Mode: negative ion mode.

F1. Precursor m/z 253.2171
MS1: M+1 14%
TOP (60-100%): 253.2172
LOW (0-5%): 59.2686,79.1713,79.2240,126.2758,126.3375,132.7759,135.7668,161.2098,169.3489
Tentative composition C16H29O2-. This scan alone may not settle the call. tR 266 s. CE 40.

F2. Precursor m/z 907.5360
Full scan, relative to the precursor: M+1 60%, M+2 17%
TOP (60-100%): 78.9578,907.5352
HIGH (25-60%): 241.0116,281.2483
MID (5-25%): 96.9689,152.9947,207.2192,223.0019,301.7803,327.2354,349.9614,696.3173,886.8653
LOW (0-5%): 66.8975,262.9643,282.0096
Composition C49H80O13P-; not identified further. Class: Glycerophospholipids. tR 258 s. CE 40.
Peak formulas, by exact mass: 907.5352 C49H80O13P- (precursor); 281.2483 C18H33O2-; 241.0116 C6H10O8P-; 223.0019 C6H8O7P-; 152.9947 C3H6O5P-; 96.9689 H2O4P-

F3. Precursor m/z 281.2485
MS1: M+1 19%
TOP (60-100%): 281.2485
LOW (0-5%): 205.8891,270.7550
Tentative composition C18H33O2-. This scan alone may not settle the call. tR 263 s. CE 40.

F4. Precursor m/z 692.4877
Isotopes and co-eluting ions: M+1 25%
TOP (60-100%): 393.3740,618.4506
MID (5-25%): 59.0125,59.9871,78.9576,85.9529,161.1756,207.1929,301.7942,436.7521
Tentative formulas, best first: C38H66N3O8-, score 0.08. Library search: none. tR 260 s. CE 40.

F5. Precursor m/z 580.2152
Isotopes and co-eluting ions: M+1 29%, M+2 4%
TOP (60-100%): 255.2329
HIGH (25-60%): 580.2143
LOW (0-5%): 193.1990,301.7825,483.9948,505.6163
Tentative formulas, best first: C26H34N3O12-, score 0.09. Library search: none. tR 251 s. CE 40.

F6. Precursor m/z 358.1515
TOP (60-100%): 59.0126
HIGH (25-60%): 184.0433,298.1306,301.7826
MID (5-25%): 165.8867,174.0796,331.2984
Tentative composition C16H24NO8-. Some main peaks are unassigned, so the spectrum may be mixed. tR 260 s. CE 40.

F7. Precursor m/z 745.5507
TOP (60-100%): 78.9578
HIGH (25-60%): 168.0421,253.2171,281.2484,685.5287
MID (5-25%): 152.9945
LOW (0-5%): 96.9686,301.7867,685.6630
Composition C40H78N2O8P-; not identified further. Class: Sphingolipids. The spectrum may be mixed. tR 269 s. CE 40.
Peak formulas, by exact mass: 685.5287 C38H74N2O6P- loss of C2H4O2; 281.2484 C18H33O2-; 253.2171 C16H29O2-; 168.0421 C4H11NO4P-

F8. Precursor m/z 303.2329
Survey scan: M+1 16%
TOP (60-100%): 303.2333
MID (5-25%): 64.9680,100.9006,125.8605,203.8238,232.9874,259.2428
Composition C20H31O2-; not identified further. This scan alone may not settle the call. tR 263 s. CE 40.

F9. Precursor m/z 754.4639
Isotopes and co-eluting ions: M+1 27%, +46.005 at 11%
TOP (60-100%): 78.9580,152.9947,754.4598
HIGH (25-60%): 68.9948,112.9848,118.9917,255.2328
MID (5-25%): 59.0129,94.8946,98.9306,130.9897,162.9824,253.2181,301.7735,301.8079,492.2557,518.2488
A weak lead: PS 32:1, C38H72NO10P, [M+Na-2H]-. Another ion of the same compound would help confirm this. tR 258 s. CE 40.
Peak formulas, by exact mass: 754.4598 C38H70NNaO10P- (precursor); 518.2488 C22H42NNaO9P-; 255.2328 C16H31O2-; 130.9897 C4H4O3P-; 112.9848 C2H2NaO4-; 78.9580 O3P-; 68.9948 CH2NaO2-; 59.0129 C2H3O2-

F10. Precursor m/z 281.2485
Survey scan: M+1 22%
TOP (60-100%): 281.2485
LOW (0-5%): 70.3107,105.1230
Tentative composition C18H33O2-. This scan alone may not settle the call. tR 245 s. CE 40.

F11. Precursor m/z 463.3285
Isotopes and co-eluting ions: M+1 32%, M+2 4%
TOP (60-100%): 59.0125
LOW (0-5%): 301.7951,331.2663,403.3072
Tentative composition C24H47O8-. This scan alone may not settle the call. tR 255 s. CE 40.

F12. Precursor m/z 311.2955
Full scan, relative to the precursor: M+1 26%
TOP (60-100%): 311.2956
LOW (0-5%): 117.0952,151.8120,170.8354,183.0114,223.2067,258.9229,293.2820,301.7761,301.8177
Tentative composition C20H39O2-. This scan alone may not settle the call. tR 248 s. CE 40.

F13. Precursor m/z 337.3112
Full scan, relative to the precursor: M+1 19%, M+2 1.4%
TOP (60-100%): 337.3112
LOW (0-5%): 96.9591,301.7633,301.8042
Tentative composition C22H41O2-. This scan alone may not settle the call. tR 252 s. CE 40.

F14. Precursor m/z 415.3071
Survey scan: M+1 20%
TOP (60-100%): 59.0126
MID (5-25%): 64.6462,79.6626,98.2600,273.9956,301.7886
Tentative composition C23H43O6-. tR 254 s. CE 40.

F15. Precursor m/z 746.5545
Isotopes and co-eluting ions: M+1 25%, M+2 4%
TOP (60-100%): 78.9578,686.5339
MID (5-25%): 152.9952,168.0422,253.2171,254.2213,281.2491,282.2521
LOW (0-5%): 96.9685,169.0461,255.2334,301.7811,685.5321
Composition C40H78N2O8P-; not identified further. What was isolated is the M+1 isotope of that ion. tR 270 s. CE 40.

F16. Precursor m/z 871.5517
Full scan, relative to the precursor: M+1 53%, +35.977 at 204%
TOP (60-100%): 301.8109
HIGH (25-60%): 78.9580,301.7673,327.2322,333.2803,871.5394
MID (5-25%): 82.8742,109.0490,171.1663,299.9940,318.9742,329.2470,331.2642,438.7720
Composition C50H80O10P-; not identified further. tR 259 s. CE 40.

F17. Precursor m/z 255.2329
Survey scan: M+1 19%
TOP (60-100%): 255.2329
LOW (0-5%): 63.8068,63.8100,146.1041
Tentative composition C16H31O2-. This scan alone may not settle the call. tR 259 s. CE 40.

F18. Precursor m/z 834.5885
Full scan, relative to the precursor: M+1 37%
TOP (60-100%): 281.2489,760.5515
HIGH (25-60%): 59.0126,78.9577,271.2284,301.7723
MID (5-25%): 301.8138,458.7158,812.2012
Tentative composition C44H85NO11P-. tR 250 s. CE 40.

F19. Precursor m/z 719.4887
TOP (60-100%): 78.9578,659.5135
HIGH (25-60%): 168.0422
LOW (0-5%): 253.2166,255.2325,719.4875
Composition C38H72O10P-; not identified further. This scan alone may not settle the call. The spectrum may be mixed. tR 266 s. CE 40.

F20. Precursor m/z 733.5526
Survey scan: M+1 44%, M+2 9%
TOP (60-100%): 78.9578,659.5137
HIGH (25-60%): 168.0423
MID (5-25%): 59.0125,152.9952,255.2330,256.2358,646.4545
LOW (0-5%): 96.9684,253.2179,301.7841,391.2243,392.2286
Composition C39H78N2O8P-; not identified further. tR 267 s. CE 40.

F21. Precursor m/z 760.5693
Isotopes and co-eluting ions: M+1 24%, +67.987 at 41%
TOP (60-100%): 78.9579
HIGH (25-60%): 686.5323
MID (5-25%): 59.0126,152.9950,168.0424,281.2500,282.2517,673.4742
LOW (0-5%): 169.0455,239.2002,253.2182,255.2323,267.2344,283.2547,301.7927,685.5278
Lipid SM 34:2;O2 (C39H77N2O6P, [M+CH3COO]-); chains and positions are not fixed. What was isolated is the M+1 isotope of that ion. tR 269 s. CE 40.

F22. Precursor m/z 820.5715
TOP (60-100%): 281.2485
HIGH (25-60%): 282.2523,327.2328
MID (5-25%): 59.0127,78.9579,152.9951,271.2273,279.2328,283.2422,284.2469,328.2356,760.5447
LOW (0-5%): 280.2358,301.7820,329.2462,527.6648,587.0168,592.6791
A weak lead: PC 34:1;O, C42H82NO9P, [M+HCOO]-. The spectrum may be mixed. tR 250 s. CE 40.
Peak formulas, by exact mass: 327.2328 C22H31O2-; 283.2422 C21H31-; 281.2485 C18H33O2-; 279.2328 C18H31O2-; 271.2273 C16H31O3-; 152.9951 C3H6O5P-

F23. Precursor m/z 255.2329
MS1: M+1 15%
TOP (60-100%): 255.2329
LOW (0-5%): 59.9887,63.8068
Tentative composition C16H31O2-. This scan alone may not settle the call. tR 255 s. CE 40.

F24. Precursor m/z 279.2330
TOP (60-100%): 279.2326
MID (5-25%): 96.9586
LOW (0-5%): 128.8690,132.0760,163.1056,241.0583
Tentative composition C18H31O2-. This scan alone may not settle the call. tR 258 s. CE 40.

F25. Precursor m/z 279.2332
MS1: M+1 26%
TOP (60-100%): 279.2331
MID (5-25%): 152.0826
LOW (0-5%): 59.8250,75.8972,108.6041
Composition C18H31O2-; not identified further. This scan alone may not settle the call. tR 263 s. CE 40.

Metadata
Species: Homo sapiens
MS platform: Thermo Q Exactive HF hybrid Orbitrap
Strain: A549
Time: 4 days
Treatment: mock infection (DMEM only)
Material: A549 cells
Data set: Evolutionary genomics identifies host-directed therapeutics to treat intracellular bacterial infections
